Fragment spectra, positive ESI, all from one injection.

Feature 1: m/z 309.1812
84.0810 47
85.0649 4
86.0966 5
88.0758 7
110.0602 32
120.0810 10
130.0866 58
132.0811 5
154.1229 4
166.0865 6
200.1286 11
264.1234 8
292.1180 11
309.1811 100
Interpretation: Tentative composition C16H25N2O4+. RT = 0.6 min.
Assigned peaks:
- 84.0810: C5H10N+
- 85.0649: C5H9O+
- 86.0966: C5H12N+
- 88.0758: C4H10NO+
- 110.0602: C6H8NO+
- 120.0810: C8H10N+
- 130.0866: C6H12NO2+
- 132.0811: C9H10N+
- 154.1229: C9H16NO+
- 166.0865: C9H12NO2+
- 200.1286: C10H18NO3+
- 264.1234: C14H18NO4+ (C2H7N lost)
- 309.1811: C16H25N2O4+ (precursor)

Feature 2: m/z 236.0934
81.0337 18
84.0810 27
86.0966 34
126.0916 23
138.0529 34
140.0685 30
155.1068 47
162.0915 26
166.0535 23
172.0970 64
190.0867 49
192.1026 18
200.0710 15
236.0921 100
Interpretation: Ion formula C12H14NO4+; adduct and structure open. RT = 0.6 min

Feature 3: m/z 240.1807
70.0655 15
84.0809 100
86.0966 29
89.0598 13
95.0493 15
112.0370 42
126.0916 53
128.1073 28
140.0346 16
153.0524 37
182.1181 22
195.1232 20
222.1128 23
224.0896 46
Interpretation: Ion formula C10H26NO5+; adduct and structure open. Class: Organooxygen compounds. This scan alone may not settle the call. RT = 0.6 min.
Assigned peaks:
- 89.0598: C4H9O2+
- 95.0493: C6H7O+
- 195.1232: C8H19O5+ (C2H7N lost)

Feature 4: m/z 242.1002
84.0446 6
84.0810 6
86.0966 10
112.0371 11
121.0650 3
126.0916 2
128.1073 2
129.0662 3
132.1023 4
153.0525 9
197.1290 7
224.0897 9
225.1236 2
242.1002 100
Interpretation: Tentatively pantothenic acid, CC(C)(CO)C(O)C(=O)NCCC(=O)O (C9H17NO5, [M+Na]+). This scan alone may not settle the call. RT = 0.6 min.
Assigned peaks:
- 84.0446: C4H6NO+
- 84.0810: C5H10N+
- 86.0966: C5H12N+
- 112.0371: C3H7NNaO2+
- 121.0650: C8H9O+
- 126.0916: C7H12NO+
- 128.1073: C7H14NO+
- 132.1023: C6H14NO2+
- 153.0525: C6H10NaO3+ (C3H7NO2 lost)
- 224.0897: C9H15NNaO4+ (H2O lost)
- 242.1002: C9H17NNaO5+ (precursor)
Candidates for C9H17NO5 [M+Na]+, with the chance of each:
- pantothenic acid, CC(C)(CO)C(O)C(=O)NCCC(=O)O 0.56
- something else 0.44

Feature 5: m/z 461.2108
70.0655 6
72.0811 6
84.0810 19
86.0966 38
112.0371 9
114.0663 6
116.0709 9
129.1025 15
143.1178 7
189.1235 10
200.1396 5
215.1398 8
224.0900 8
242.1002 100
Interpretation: Tentative composition C18H34N2NaO10+. RT = 0.6 min.
Assigned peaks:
- 70.0655: C4H8N+
- 72.0811: C4H10N+
- 84.0810: C5H10N+
- 86.0966: C5H12N+
- 112.0371: C3H7NNaO2+
- 116.0709: C5H10NO2+
- 129.1025: C6H13N2O+
- 143.1178: C7H15N2O+
- 189.1235: C8H17N2O3+
- 215.1398: C10H19N2O3+
- 224.0900: C9H15NNaO4+
- 242.1002: C9H17NNaO5+

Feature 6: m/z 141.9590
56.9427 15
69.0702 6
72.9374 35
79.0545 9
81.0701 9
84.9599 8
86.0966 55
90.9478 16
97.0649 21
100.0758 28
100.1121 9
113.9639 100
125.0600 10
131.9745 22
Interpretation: Reads as iron adduct ion (FeC3H4NO2+). This scan alone may not settle the call. RT = 0.7 min

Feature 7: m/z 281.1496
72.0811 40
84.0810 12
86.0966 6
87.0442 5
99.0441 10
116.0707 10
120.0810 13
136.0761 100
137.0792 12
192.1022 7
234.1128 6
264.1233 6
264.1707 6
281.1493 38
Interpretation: [M+H]+ of C14H20N2O4; a weak lead is Val-Tyr, CC(C)C(N)C(=O)NC(Cc1ccc(O)cc1)C(=O)O or something close to it. Class: Carboxylic acids and derivatives. RT = 0.7 min.
Assigned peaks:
- 72.0811: C4H10N+
- 84.0810: C5H10N+
- 86.0966: C5H12N+
- 87.0442: C4H7O2+
- 99.0441: C5H7O2+
- 116.0707: C5H10NO2+
- 120.0810: C8H10N+
- 136.0761: C8H10NO+
- 192.1022: C11H14NO2+ (C3H7NO2 lost)
- 234.1128: C13H16NO3+ (CH5NO lost)
- 264.1233: C14H18NO4+ (NH3 lost)
- 281.1493: C14H21N2O4+ (precursor)
Candidates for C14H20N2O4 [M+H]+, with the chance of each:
- Val-Tyr, CC(C)C(N)C(=O)NC(Cc1ccc(O)cc1)C(=O)O 0.21
- Tyrosyl-Valine, CC(C)C(NC(=O)C(N)Cc1ccc(O)cc1)C(=O)O 0.05
- something else 0.74

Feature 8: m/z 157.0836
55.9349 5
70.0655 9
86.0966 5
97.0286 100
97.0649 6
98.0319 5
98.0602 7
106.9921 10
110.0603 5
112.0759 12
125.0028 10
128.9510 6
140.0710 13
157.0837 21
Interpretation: Tentative composition C6H14NaO3+. This scan alone may not settle the call. Some main peaks are unassigned, so the spectrum may be mixed. RT = 0.7 min

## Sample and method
Source: Homo sapiens
Acquired on: Q Exactive
Study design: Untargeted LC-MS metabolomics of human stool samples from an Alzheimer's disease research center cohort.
Sample: material: stool
Dataset: U19 Stanford ADRC Samples
